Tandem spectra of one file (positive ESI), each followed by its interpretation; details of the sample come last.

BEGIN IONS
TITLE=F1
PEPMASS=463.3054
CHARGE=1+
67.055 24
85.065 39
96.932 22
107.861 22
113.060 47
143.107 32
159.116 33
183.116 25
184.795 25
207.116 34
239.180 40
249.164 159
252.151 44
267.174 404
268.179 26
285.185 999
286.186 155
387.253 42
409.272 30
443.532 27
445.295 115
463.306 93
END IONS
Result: C27H43O6+; most likely C27H42O6 as [M+H]+. No structure assigned. (p = 0.87). tR 4.7 min.
Assigned peaks: 113.060 C6H9O2+ | 249.164 C19H21+ | 285.185 C19H25O2+ | 387.253 C24H35O4+ (C3H8O2 lost) | 445.295 C27H41O5+ (H2O lost) | 463.306 C27H43O6+ (precursor)

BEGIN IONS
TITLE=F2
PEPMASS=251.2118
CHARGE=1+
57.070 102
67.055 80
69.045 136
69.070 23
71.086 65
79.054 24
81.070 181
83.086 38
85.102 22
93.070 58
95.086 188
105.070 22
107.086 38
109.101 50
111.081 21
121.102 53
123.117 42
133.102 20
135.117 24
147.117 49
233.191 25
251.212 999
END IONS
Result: Ranked ion formulas (unconfirmed): C15H27N2O+ 0.72. Top candidate: [M+H]+ of C15H26N2O. If C15H27N2O+: fragment formulas: 147.117 C11H15+, 135.117 C10H15+, 133.102 C10H13+, 123.117 C9H15+, 121.102 C9H13+, 111.081 C7H11O+, 109.101 C8H13+, 107.086 C8H11+, 105.070 C8H9+, 95.086 C7H11+, 93.070 C7H9+, 85.102 C6H13+, 83.086 C6H11+, 81.070 C6H9+, 79.054 C6H7+, 71.086 C5H11+, 69.070 C5H9+, 69.045 C3H5N2+, 67.055 C5H7+, 57.070 C4H9+. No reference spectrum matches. tR 4.9 min.

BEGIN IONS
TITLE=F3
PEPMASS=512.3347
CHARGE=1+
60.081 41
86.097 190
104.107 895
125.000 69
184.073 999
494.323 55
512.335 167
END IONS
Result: Tentatively the lipid LPC 16:0;O (C24H50NO8P, [M+H]+). (p = 0.99). tR 4.8 min.
Assigned peaks: 60.081 C3H10N+ | 86.097 C5H12N+ | 104.107 C5H14NO+ | 125.000 C2H6O4P+ | 184.073 C5H15NO4P+ | 494.323 C24H49NO7P+ (H2O lost) | 512.335 C24H51NO8P+ (precursor)

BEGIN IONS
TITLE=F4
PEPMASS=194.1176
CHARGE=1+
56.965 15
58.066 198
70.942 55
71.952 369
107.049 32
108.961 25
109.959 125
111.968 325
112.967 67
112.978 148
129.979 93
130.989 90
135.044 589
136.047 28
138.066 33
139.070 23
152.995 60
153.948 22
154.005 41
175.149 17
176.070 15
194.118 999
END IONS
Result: C11H16NO2+; most likely C11H16NO2 as [M]+. No structure assigned. tR 4.9 min.

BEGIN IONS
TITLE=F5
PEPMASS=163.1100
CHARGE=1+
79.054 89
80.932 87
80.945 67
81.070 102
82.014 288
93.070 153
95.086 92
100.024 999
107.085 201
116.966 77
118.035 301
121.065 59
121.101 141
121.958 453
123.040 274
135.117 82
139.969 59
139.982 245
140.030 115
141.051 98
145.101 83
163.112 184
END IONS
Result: Low-mass fragments fit 145.101 C11H13+, 135.117 C10H15+, 121.101 C9H13+, 121.065 C8H9O+, 107.085 C8H11+, 95.086 C7H11+, 93.070 C7H9+, 81.070 C6H9+, 79.054 C6H7+. Formula: undetermined. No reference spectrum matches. tR 4.9 min.

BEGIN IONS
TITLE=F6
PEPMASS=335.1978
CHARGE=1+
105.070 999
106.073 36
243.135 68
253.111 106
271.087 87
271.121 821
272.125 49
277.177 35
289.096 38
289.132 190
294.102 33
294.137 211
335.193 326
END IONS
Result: C19H23N6+; most likely C19H22N6 as [M+H]+. No structure assigned. A better scan would help confirm this. (p = 0.91). tR 4.7 min.
Assigned peaks: 105.070 C8H9+ | 243.135 C12H15N6+ (C7H8 lost) | 289.132 C17H15N5+•
Candidates for C19H22N6 [M+H]+, with the chance of each: 2-N,4-N-bis(2-phenylethyl)-1,3,5-triazine-2,4,6-triamine, Nc1nc(NCCc2ccccc2)nc(NCCc2ccccc2)n1, p=0.05 | Cc1ccccc1CNc1nc(N)nc(NCc2ccccc2C)n1 (in silico), p=0.04 | Cc1ccc(CNc2nc(N)nc(NCc3ccc(C)cc3)n2)cc1 (in silico), p=0.03 | other, p=0.88

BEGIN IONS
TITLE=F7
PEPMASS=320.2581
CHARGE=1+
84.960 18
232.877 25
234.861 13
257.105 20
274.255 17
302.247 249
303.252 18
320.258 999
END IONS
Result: C20H34NO2+; most likely C20H33NO2 as [M+H]+. No structure assigned. (p = 0.72). tR 4.9 min.
Assigned peaks: 302.247 C20H32NO+ (H2O lost) | 320.258 C20H34NO2+ (precursor)

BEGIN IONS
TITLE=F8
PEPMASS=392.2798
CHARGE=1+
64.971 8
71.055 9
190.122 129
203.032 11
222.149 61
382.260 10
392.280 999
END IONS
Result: Tentative composition C23H38NO4+. (p = 0.72). tR 4.7 min.
Assigned peaks: 190.122 C12H16NO+ | 222.149 C13H20NO2+ | 392.280 C23H38NO4+ (precursor)
Candidates for C23H37NO4 [M+H]+, with the chance of each: CC(C)NC1(c2ccc(OCCCOCCCOCC(=O)C(C)C)cc2)CC1, p=0.16 | O=C(C(=O)N1CCCCC1C(=O)OCCCC1CCCCC1)C1CCCCC1, p=0.06 | COCCOCC1CC2C3CCC4N(C)C(=O)C=CC4(C)C3CCC2(C)C1O, p=0.04 | other, p=0.74

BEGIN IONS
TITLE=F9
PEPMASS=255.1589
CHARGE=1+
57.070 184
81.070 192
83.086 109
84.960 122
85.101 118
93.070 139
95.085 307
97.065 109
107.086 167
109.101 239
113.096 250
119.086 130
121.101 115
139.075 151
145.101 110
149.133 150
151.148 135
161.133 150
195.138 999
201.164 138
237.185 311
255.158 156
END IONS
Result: Tentative composition C14H23O4+. (p = 0.82). tR 4.8 min.
Assigned peaks: 57.070 C4H9+ | 81.070 C6H9+ | 83.086 C6H11+ | 85.101 C6H13+ | 93.070 C7H9+ | 95.085 C7H11+ | 97.065 C6H9O+ | 107.086 C8H11+ | 109.101 C8H13+ | 113.096 C7H13O+ | 119.086 C9H11+ | 121.101 C9H13+ | 139.075 C8H11O2+ | 145.101 C11H13+ | 149.133 C11H17+ | 151.148 C11H19+ | 161.133 C12H17+ (C2H6O4 lost) | 195.138 C12H19O2+ (C2H4O2 lost) | 255.158 C14H23O4+ (precursor)

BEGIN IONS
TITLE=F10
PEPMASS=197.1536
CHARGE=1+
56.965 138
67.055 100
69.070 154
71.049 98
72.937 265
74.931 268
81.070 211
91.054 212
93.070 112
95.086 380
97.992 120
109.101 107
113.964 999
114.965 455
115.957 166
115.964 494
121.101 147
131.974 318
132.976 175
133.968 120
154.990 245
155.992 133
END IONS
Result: Tentative composition C12H21O2+. Much of the strong signal is not assigned to this ion. tR 4.7 min.

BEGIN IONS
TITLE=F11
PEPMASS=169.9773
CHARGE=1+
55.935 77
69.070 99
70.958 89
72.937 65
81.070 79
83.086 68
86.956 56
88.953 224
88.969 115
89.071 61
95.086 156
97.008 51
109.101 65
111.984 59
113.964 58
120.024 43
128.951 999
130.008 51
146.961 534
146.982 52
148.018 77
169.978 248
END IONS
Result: Likely inorganic or metal-containing ion. (p = 0.80). tR 4.7 min.

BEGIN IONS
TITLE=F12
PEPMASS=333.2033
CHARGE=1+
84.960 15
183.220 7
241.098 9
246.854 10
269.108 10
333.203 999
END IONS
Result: The ion is C18H30NaO4+. This ion alone may not settle the call. tR 4.8 min.

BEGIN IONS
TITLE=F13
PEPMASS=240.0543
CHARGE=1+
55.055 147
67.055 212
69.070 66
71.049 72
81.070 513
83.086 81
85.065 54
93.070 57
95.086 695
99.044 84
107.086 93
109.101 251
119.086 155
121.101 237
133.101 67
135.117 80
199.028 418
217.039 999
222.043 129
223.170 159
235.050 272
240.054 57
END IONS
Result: Losses from the precursor: H2O to 222.043. Low-mass fragments fit 107.086 C8H11+, 99.044 C5H7O2+, 95.086 C7H11+, 93.070 C7H9+, 85.065 C5H9O+, 83.086 C6H11+, 81.070 C6H9+, 71.049 C4H7O+, 69.070 C5H9+, 67.055 C5H7+, 55.055 C4H7+. Formula: undetermined. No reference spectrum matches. tR 4.8 min.

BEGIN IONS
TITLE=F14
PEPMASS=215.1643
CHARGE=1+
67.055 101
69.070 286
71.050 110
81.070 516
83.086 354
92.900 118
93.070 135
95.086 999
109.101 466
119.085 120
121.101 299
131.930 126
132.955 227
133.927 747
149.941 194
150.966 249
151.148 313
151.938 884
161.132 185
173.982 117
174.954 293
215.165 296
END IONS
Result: C12H23O3+; most likely C12H22O3 as [M+H]+. No structure assigned. (p = 0.74). tR 4.7 min.
Assigned peaks: 67.055 C5H7+ | 69.070 C5H9+ | 71.050 C4H7O+ | 81.070 C6H9+ | 83.086 C6H11+ | 93.070 C7H9+ | 95.086 C7H11+ | 109.101 C8H13+ | 119.085 C9H11+ (C3H12O3 lost) | 121.101 C9H13+ (C3H10O3 lost) | 151.148 C11H19+ (CH2O2 + H2O lost) | 161.132 C12H17+ (3 H2O lost) | 215.165 C12H23O3+ (precursor)

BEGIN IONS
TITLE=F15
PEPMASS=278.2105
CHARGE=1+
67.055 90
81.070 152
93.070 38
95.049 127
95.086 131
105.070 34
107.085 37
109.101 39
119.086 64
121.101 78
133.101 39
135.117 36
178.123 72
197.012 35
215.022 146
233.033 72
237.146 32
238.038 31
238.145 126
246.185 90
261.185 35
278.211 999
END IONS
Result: Tentative composition C17H28NO2+. (p = 0.75). tR 4.7 min.
Assigned peaks: 67.055 C5H7+ | 81.070 C6H9+ | 93.070 C7H9+ | 95.049 C6H7O+ | 95.086 C7H11+ | 105.070 C8H9+ | 107.085 C8H11+ | 109.101 C8H13+ | 119.086 C9H11+ | 121.101 C9H13+ | 133.101 C10H13+ | 135.117 C10H15+ | 178.123 C11H16NO+ | 246.185 C16H24NO+ (CH4O lost) | 261.185 C17H25O2+ (NH3 lost) | 278.211 C17H28NO2+ (precursor)

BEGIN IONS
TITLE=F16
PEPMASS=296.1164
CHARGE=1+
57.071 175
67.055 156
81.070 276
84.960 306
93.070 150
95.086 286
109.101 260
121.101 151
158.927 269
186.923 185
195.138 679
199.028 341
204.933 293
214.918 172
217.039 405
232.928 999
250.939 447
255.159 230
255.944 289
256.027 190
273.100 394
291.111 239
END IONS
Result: Tentative composition C11H22NO6S+. The call may need more than this one scan. Much of the strong signal is not assigned to this ion. tR 4.8 min.

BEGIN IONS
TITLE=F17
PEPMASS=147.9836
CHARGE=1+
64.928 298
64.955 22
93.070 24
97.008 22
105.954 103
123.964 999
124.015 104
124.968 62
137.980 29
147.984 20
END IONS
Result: Likely inorganic or metal-containing ion. (p = 0.80). tR 4.9 min.

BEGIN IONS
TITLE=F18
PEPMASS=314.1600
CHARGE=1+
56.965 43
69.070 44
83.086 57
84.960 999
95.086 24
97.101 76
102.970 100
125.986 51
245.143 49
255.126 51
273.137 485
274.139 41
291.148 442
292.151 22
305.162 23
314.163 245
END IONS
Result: Low-mass fragments fit 97.101 C7H13+, 83.086 C6H11+. Formula: undetermined. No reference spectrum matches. tR 4.9 min.

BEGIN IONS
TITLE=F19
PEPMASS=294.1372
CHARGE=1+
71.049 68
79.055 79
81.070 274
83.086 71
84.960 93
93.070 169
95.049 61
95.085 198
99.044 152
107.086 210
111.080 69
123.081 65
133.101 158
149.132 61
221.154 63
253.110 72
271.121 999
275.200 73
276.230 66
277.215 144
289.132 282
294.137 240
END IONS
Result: Low-mass fragments fit 149.132 C11H17+, 133.101 C10H13+, 123.081 C8H11O+, 111.080 C7H11O+, 107.086 C8H11+, 99.044 C5H7O2+, 95.085 C7H11+, 95.049 C6H7O+, 93.070 C7H9+, 83.086 C6H11+, 81.070 C6H9+, 79.055 C6H7+, 71.049 C4H7O+. Formula: undetermined. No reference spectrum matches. tR 4.7 min.

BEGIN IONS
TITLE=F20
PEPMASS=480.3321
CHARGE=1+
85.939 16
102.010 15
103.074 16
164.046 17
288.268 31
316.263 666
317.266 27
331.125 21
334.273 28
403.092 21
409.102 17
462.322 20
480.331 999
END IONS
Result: Tentative composition C27H46NO6+. A better scan would help confirm this. (p = 0.90). tR 4.8 min.
Assigned peaks: 288.268 C20H34N+ | 316.263 C21H34NO+ | 334.273 C21H36NO2+ | 480.331 C27H46NO6+ (precursor)

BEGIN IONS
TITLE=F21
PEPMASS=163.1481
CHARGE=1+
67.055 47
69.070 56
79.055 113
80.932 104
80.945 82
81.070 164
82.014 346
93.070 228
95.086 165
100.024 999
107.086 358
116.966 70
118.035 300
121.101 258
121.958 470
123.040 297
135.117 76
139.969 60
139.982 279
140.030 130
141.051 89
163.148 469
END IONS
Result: The ion is C12H19+. Possibly formed in the source. Much of the strong signal is not assigned to this ion. tR 4.9 min.

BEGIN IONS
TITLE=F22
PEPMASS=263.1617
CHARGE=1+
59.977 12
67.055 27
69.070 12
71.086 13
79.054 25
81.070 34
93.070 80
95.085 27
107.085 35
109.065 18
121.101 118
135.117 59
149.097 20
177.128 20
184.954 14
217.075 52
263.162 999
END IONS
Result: Tentative composition C14H24NaO3+. (p = 0.53). tR 4.7 min.
Assigned peaks: 67.055 C5H7+ | 69.070 C5H9+ | 71.086 C5H11+ | 79.054 C6H7+ | 81.070 C6H9+ | 93.070 C7H9+ | 95.085 C7H11+ | 107.085 C8H11+ | 109.065 C7H9O+ | 121.101 C9H13+ | 135.117 C10H15+ | 149.097 C10H13O+ | 177.128 C12H17O+ (C2H7NaO2 lost) | 263.162 C14H24NaO3+ (precursor)

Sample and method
Organism or sample type: Mus musculus
Mass spectrometer: Q Exactive
Preparation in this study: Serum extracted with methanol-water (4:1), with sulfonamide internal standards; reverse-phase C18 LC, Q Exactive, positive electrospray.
Extract: methanol-water (4:1)
Treatment: control (no sleep deprivation)
Method: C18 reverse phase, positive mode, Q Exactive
Strain: C57BL/6N
Health: healthy
Material: serum
Title: ONR Primary - plasma
